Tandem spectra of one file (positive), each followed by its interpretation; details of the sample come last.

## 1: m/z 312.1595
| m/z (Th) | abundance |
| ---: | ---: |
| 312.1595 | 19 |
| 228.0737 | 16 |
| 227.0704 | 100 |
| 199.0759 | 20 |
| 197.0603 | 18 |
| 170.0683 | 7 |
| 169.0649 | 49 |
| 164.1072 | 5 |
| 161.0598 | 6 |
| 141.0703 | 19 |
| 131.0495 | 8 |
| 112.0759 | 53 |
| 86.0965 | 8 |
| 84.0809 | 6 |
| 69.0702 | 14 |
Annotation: [M+H]+ of C19H21NO3, probably Piperettine, O=C(C=CC=CC=Cc1ccc2c(c1)OCO2)N1CCCCC1. RT 5.0 min.
Peak assignments: 69.0702 = C5H9+ | 84.0809 = C5H10N+ tetrahydropyridinium (piperidine type) | 86.0965 = C5H12N+ (piece *N1CCCCC1) | 112.0759 = C6H10NO+ (piece *C(=O)N1CCCCC1) | 131.0495 = C9H7O+ | 141.0703 = C11H9+ | 161.0598 = C10H9O2+ | 164.1072 = C10H14NO+ (piece *C=CC=CC(=O)N1CCCCC1) | 169.0649 = C12H9O+ | 197.0603 = C13H9O2+ | 199.0759 = C13H11O2+ (piece *C=CC=CC=Cc1ccc2c(c1)OCO2) | 227.0704 = C14H11O3+ (piece *C(=O)C=CC=CC=Cc1ccc2c(c1)OCO2) | 312.1595 = precursor
Chance of each structure for C19H21NO3 [M+H]+: Piperettine, O=C(C=CC=CC=Cc1ccc2c(c1)OCO2)N1CCCCC1: 0.72 | something else: 0.28

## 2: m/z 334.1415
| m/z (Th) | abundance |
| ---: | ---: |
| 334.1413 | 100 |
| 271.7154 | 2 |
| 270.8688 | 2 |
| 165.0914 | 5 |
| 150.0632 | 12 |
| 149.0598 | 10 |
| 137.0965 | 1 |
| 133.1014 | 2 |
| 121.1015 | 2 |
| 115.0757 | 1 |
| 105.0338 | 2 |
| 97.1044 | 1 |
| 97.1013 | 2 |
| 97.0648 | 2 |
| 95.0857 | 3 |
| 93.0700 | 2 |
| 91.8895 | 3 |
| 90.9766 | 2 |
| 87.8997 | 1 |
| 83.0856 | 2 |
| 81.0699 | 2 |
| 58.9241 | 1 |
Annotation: The ion is C19H21NNaO3+. Another ion of the same compound would help confirm this. RT 5.0 min.
Peak assignments: 81.0699 = C6H9+ | 83.0856 = C6H11+ | 93.0700 = C7H9+ | 95.0857 = C7H11+ | 97.0648 = C6H9O+ | 97.1013 = C7H13+ | 105.0338 = C7H5O+ | 115.0757 = C6H11O2+ | 121.1015 = C9H13+ | 133.1014 = C10H13+ | 137.0965 = C9H13O+ | 149.0598 = C9H9O2+ | 165.0914 = C10H13O2+ | 334.1413 = precursor

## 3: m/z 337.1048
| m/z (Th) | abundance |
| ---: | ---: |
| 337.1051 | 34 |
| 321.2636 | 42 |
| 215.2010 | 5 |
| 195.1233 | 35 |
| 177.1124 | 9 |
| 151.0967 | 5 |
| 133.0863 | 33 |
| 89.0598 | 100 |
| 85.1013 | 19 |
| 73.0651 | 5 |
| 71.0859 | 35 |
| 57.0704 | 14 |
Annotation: Best ion formula, uncertain: C18H18NaO5+. Another ion of the same compound would help confirm this. RT 5.0 min.
Peak assignments: 57.0704 = C4H9+ | 71.0859 = C5H11+ | 73.0651 = C4H9O+ | 85.1013 = C6H13+ | 337.1051 = precursor

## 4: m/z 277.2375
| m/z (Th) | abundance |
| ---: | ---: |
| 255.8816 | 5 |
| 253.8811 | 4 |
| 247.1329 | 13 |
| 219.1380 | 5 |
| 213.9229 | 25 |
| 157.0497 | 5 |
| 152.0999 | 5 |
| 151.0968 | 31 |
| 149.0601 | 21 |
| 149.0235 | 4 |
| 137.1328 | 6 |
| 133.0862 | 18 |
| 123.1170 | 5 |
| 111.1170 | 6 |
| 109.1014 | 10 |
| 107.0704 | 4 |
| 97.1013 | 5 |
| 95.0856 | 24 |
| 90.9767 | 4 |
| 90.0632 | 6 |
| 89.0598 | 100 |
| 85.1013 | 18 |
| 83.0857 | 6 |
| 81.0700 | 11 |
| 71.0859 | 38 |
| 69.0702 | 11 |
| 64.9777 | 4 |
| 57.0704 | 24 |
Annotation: Tentatively 2-[2-(2-nonoxyethoxy)ethoxy]ethanol, CCCCCCCCCOCCOCCOCCO (C15H32O4, [M+H]+). RT 5.0 min.
Peak assignments: 57.0704 = C4H9+ | 69.0702 = C5H9+ | 71.0859 = C5H11+ | 81.0700 = C6H9+ | 83.0857 = C6H11+ | 85.1013 = C6H13+ | 95.0856 = C7H11+ | 97.1013 = C7H13+ | 107.0704 = C4H11O3+ | 109.1014 = C8H13+ | 111.1170 = C8H15+ | 123.1170 = C9H15+ | 137.1328 = C10H17+ | 151.0968 = C6H15O4+
Chance of each structure for C15H32O4 [M+H]+: 2-[2-(2-nonoxyethoxy)ethoxy]ethanol, CCCCCCCCCOCCOCCOCCO: 0.64 | something else: 0.36

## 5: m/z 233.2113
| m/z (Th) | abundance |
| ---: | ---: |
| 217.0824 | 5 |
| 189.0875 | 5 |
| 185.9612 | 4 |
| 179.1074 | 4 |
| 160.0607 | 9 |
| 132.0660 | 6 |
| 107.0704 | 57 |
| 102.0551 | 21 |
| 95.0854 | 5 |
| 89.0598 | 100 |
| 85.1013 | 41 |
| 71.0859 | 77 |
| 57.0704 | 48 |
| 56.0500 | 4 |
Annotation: Tentatively 2-(2-nonoxyethoxy)ethanol, CCCCCCCCCOCCOCCO (C13H28O3, [M+H]+). Likely class: Organooxygen compounds. RT 5.0 min.
Peak assignments: 57.0704 = C4H9+ | 71.0859 = C5H11+ | 85.1013 = C6H13+ | 95.0854 = C7H11+ | 107.0704 = C4H11O3+
Chance of each structure for C13H28O3 [M+H]+: 2-(2-nonoxyethoxy)ethanol, CCCCCCCCCOCCOCCO: 0.56 | 2-[2-(7-methyloctoxy)ethoxy]ethanol, CC(C)CCCCCCOCCOCCO: 0.04 | something else: 0.40

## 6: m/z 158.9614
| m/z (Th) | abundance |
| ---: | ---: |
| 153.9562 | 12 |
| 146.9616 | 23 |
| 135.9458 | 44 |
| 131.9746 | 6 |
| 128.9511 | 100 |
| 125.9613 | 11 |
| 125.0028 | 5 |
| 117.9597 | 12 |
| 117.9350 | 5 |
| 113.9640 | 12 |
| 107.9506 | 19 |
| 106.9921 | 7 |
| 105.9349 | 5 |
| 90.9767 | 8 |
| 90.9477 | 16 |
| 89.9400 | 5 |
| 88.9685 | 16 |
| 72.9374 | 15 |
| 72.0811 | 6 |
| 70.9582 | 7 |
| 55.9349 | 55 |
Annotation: Reads as inorganic or metal-containing ion. RT 5.0 min.

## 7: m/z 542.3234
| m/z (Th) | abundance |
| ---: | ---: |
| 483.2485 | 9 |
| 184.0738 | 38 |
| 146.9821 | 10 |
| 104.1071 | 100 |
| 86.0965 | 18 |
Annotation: Probably LPC 20:5, C28H48NO7P, as [M+H]+. RT 5.1 min.
Peak assignments: 86.0965 = C5H12N+ | 104.1071 = C5H14NO+ | 184.0738 = C5H15NO4P+

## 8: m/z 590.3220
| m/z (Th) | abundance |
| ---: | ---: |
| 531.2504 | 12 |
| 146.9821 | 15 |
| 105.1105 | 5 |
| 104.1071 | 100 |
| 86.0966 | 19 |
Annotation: A weak lead: LPC 22:6, C30H50NO7P, [M+Na]+. RT 5.1 min.
Peak assignments: 86.0966 = C5H12N+ | 104.1071 = C5H14NO+ | 146.9821 = C2H5NaO4P+ | 531.2504 = C27H41NaO7P+

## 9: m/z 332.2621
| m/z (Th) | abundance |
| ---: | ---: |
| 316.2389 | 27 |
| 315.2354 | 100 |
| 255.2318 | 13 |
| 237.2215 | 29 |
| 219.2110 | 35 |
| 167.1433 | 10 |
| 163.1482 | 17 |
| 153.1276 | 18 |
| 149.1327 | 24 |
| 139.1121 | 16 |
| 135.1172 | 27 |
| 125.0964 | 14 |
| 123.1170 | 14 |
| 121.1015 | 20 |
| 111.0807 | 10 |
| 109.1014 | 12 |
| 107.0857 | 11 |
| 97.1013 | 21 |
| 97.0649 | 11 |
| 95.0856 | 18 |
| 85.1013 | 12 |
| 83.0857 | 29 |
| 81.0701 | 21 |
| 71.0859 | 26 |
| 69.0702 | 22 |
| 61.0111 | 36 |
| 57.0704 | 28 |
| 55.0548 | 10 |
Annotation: Best ion formula, uncertain: C18H38NO2S+. A better scan would help confirm this. RT 5.1 min.
Peak assignments: 55.0548 = C4H7+ | 57.0704 = C4H9+ | 61.0111 = C2H5S+ | 69.0702 = C5H9+ | 71.0859 = C5H11+ | 81.0701 = C6H9+ | 83.0857 = C6H11+ | 85.1013 = C6H13+ | 95.0856 = C7H11+ | 97.0649 = C6H9O+ | 97.1013 = C7H13+ | 107.0857 = C8H11+ | 109.1014 = C8H13+ | 111.0807 = C7H11O+ | 121.1015 = C9H13+ | 123.1170 = C9H15+ | 125.0964 = C8H13O+ | 135.1172 = C10H15+ | 139.1121 = C9H15O+ | 149.1327 = C11H17+ | 153.1276 = C10H17O+ | 163.1482 = C12H19+ | 167.1433 = C11H19O+ | 219.2110 = C16H27+ | 237.2215 = C16H29O+ | 255.2318 = C16H31O2+ | 315.2354 = C18H35O2S+

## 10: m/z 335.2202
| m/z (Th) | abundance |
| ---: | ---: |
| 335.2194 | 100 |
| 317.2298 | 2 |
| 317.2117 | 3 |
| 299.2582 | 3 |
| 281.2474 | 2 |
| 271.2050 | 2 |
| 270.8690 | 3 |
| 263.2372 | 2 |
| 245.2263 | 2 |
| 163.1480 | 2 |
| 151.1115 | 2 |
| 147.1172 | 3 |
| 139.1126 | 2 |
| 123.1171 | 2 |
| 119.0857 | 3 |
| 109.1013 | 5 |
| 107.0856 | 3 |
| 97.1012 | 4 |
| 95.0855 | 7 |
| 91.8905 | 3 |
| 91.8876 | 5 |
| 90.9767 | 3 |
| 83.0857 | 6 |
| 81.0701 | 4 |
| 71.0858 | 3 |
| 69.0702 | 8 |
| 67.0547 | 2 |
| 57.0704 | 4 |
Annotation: Likely formula C18H32O4 ([M+Na]+, ion C18H32NaO4+). A better scan would help confirm this. RT 5.1 min.
Peak assignments: 57.0704 = C4H9+ | 67.0547 = C5H7+ | 69.0702 = C5H9+ | 71.0858 = C5H11+ | 81.0701 = C6H9+ | 83.0857 = C6H11+ | 95.0855 = C7H11+ | 97.1012 = C7H13+ | 107.0856 = C8H11+ | 109.1013 = C8H13+ | 119.0857 = C9H11+ | 123.1171 = C9H15+ | 139.1126 = C9H15O+ | 147.1172 = C11H15+ | 151.1115 = C10H15O+ | 163.1480 = C12H19+ | 335.2194 = precursor

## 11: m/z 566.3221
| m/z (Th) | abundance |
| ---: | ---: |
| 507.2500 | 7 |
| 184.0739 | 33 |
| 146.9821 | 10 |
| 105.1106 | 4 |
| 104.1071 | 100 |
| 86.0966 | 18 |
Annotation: Likely formula C28H50NO7P ([M+Na]+, ion C28H50NNaO7P+). RT 5.1 min.
Peak assignments: 86.0966 = C5H12N+ | 104.1071 = C5H14NO+ | 146.9821 = C2H5NaO4P+ | 507.2500 = C25H41NaO7P+

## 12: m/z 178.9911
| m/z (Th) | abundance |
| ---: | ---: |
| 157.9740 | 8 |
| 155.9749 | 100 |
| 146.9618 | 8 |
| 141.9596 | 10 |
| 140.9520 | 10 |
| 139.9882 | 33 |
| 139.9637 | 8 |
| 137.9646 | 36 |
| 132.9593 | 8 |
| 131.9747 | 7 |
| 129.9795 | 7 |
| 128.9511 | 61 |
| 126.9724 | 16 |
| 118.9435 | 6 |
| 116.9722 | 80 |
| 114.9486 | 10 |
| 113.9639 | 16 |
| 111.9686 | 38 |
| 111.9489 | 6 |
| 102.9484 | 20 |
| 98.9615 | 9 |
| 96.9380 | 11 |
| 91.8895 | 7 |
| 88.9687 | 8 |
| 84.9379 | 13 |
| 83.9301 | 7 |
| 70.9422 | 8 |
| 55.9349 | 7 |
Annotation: Reads as inorganic or metal-containing ion. RT 5.1 min.

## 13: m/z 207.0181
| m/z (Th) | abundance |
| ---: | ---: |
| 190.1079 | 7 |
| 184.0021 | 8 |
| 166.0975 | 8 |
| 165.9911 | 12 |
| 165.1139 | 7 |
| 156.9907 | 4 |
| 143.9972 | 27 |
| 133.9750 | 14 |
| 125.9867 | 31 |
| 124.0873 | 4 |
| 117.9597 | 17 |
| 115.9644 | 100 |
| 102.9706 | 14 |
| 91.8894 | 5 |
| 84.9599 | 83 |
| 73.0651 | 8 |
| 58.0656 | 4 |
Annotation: Reads as inorganic or metal-containing ion. RT 5.1 min.

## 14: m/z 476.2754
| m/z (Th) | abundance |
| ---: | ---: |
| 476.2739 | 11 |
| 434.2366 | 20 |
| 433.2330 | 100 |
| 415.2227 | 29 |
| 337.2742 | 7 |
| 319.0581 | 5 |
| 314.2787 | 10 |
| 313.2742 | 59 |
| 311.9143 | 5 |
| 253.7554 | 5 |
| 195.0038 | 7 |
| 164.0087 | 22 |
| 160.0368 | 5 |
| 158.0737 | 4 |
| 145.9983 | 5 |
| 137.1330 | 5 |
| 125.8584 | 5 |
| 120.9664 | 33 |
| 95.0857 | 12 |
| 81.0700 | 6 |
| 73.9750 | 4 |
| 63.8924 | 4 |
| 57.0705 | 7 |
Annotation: A weak lead: LPE 16:0, C21H44NO7P, [M+Na]+. RT 5.1 min.
Peak assignments: 57.0705 = C4H9+ | 81.0700 = C6H9+ | 95.0857 = C7H11+ | 137.1330 = C10H17+ | 145.9983 = C2H6NNaO3P+ | 164.0087 = C2H8NNaO4P+ | 195.0038 = C3H9NaO6P+ | 313.2742 = C19H37O3+ | 415.2227 = C19H37NaO6P+ | 433.2330 = C19H39NaO7P+ | 476.2739 = precursor

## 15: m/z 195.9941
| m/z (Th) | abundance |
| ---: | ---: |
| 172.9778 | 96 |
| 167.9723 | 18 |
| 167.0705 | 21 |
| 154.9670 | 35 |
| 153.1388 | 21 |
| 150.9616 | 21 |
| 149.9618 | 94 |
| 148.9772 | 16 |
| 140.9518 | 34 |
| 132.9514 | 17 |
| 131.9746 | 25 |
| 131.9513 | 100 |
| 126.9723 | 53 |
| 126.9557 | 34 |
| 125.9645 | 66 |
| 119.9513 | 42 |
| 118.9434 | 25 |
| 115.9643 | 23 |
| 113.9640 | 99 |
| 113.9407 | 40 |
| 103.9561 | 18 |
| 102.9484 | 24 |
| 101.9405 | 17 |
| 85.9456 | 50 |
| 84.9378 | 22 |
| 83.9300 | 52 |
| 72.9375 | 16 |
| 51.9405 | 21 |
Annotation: Reads as inorganic or metal-containing ion. RT 5.1 min.

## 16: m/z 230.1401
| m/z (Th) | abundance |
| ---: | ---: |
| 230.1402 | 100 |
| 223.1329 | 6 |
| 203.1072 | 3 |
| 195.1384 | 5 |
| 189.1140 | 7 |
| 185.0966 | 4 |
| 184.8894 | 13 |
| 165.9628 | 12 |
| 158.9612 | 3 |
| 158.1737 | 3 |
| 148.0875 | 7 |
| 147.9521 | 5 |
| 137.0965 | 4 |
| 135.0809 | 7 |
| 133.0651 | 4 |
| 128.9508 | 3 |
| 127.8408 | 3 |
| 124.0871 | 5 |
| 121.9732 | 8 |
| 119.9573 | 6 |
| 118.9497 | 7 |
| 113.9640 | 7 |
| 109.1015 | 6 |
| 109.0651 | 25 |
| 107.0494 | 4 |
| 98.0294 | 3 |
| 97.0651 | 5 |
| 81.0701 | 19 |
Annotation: Best ion formula, uncertain: C12H16N5+. A better scan would help confirm this. RT 5.1 min.

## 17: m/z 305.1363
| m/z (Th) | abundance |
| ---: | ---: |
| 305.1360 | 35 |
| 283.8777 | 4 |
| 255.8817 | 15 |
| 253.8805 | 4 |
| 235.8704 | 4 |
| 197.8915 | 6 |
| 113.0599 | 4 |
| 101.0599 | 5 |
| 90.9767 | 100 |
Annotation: The ion is C15H22NaO5+. Another ion of the same compound would help confirm this. Some main peaks are unassigned, so the spectrum may be mixed. RT 5.1 min.

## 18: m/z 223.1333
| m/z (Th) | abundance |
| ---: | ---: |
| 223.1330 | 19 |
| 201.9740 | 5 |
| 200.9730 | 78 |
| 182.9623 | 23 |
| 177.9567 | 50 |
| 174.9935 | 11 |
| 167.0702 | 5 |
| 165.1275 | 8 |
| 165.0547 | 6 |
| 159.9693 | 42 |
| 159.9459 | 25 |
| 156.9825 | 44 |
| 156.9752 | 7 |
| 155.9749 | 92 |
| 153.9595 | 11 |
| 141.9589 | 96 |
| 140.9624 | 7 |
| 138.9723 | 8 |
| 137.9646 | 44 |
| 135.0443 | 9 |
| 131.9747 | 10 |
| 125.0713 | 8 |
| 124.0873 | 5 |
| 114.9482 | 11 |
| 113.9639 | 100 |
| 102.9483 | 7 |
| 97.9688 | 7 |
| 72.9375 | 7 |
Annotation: Reads as inorganic or metal-containing ion. A better scan would help confirm this. RT 5.2 min.

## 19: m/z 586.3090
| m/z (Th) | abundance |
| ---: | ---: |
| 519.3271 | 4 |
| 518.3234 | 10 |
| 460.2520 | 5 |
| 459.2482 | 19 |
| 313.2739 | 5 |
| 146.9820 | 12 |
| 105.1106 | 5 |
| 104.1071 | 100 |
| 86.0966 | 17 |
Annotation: Low-mass fragments fit 104.1071 C5H14NO+, 86.0966 C5H12N+. Formula: undetermined. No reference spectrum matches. RT 5.2 min.

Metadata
Source: Homo sapiens
Instrument: Q Exactive
Study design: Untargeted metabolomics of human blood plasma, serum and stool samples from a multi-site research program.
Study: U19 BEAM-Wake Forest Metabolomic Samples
